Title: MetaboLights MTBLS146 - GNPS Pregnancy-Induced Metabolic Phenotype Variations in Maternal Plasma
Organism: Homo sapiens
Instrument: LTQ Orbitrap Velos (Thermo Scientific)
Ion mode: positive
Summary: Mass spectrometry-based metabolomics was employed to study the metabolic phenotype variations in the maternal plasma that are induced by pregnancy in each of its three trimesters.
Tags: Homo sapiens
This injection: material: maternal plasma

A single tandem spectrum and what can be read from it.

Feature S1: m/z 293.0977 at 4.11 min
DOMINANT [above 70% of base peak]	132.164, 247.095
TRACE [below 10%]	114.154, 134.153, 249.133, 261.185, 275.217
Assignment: Ion formula probably C10H17N2O8+. Another ion of the same compound would help confirm this. Some main peaks are unassigned, so the spectrum may be mixed.
